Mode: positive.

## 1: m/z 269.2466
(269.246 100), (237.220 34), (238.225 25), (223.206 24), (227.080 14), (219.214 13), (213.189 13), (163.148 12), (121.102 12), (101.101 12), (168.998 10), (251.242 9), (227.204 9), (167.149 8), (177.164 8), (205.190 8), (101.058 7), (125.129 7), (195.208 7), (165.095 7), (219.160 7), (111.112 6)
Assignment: C17H33O2+; most likely C17H32O2 as [M+H]+. No structure assigned. Eluted at 8.1 min.

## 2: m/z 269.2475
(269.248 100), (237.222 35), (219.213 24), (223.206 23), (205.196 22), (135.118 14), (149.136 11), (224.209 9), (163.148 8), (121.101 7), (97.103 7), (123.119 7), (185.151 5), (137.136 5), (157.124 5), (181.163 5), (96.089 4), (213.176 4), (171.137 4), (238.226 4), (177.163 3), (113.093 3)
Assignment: The ion is C17H33O2+. A better scan would help confirm this. Eluted at 8.2 min.
Fragment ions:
  121.101 C9H13+ (C8H20O2 lost)
  135.118 C10H15+ (C7H18O2 lost)
  171.137 C10H19O2+ (C7H14 lost)
  205.196 C15H25+ (C2H8O2 lost)
  223.206 C15H27O+ (C2H6O lost)
  237.222 C16H29O+ (CH4O lost)
  269.248 C17H33O2+ (precursor)

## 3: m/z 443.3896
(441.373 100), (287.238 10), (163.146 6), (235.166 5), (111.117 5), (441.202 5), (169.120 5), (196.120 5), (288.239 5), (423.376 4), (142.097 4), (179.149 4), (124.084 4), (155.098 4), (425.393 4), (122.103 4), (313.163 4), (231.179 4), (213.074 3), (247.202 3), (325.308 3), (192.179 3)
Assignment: The ion is C30H51O2+. A better scan would help confirm this. Eluted at 8.2 min.

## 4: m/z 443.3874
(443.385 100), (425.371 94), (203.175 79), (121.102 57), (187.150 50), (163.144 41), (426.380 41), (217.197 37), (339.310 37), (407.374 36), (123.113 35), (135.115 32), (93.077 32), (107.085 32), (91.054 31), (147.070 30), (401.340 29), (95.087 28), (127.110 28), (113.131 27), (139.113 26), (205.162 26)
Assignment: The ion is C30H51O2+. Some main peaks are unassigned, so the spectrum may be mixed. Eluted at 8.5 min.

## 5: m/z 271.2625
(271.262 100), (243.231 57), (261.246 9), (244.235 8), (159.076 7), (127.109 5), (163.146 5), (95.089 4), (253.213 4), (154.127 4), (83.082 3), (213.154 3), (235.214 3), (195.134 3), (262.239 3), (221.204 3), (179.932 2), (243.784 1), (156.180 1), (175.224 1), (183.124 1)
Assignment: Tentatively Ethyl pentadecanoate, CCCCCCCCCCCCCCC(=O)OCC or a related isomer (C17H34O2, [M+H]+). Class: Fatty Acyls. A better scan would help confirm this. Eluted at 8.5 min.
Fragment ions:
  243.231 C15H31O2+ (C2H4 lost)
  271.262 C17H35O2+ (precursor)
Possible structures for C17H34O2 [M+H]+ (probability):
  Ethyl pentadecanoate, CCCCCCCCCCCCCCC(=O)OCC: 64%
  none of these: 36%

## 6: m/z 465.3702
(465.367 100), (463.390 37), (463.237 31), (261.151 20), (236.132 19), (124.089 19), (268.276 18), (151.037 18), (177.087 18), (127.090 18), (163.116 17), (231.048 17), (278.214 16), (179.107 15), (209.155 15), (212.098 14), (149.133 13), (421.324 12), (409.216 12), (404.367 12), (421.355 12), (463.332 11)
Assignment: Tentative composition C30H50NaO2+. Another ion of the same compound would help confirm this. Eluted at 8.7 min.

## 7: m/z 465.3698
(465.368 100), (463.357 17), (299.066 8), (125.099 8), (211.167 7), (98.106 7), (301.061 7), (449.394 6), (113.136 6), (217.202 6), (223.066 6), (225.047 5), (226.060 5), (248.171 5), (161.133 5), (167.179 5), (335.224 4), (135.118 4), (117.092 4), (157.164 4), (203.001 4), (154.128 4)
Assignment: The ion is C30H50NaO2+. Another ion of the same compound would help confirm this. Eluted at 8.7 min.

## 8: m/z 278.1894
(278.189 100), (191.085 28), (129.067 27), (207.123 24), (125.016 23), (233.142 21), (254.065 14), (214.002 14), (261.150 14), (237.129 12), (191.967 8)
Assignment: Tentative composition C20H24N+. Eluted at 9.0 min.

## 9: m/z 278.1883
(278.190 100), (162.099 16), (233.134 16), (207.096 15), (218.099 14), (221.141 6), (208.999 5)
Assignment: Tentative composition C20H24N+. A better scan would help confirm this. Eluted at 9.1 min.

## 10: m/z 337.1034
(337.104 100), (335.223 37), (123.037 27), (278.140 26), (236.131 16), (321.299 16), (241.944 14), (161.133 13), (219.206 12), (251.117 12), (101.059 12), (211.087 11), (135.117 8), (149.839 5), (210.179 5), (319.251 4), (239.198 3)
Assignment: Small ions: 135.117 C10H15+. Formula: undetermined. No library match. Eluted at 9.1 min.

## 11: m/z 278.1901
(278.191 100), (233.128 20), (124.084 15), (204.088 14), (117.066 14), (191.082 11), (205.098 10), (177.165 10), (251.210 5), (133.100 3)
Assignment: The ion is C20H24N+. Eluted at 9.2 min.

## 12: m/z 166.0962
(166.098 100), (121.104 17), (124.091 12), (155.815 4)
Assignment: Tentative composition C8H12N3O+. A better scan would help confirm this. Eluted at 9.2 min.

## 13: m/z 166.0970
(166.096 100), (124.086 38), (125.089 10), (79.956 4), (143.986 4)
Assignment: C8H12N3O+; most likely C8H11N3O as [M+H]+. No structure assigned. Eluted at 9.3 min.
Fragment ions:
  124.086 C6H10N3+ (C2H2O lost)
  166.096 C8H12N3O+ (precursor)

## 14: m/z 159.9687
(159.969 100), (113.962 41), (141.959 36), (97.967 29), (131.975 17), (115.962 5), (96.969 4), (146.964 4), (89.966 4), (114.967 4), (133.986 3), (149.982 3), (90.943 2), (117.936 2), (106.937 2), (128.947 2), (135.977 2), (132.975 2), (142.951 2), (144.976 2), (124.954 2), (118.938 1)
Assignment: Reads as inorganic or metal-containing ion. Eluted at 10.0 min.

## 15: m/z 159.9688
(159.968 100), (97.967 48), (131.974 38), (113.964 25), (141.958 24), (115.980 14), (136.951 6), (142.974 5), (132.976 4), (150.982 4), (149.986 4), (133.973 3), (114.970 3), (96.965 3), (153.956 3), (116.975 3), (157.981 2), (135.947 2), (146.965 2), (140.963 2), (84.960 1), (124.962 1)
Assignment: Reads as inorganic or metal-containing ion. Eluted at 10.0 min.

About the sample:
Sample origin: Homo sapiens
Acquired on: maXis
Preparation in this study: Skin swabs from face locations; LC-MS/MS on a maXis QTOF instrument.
Sample metadata: time: end of washout, week 4; treatment: no cleanser (washout, water only); material: facial skin swab
Data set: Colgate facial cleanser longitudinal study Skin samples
Keywords: Facial cleanser, skin, temporal
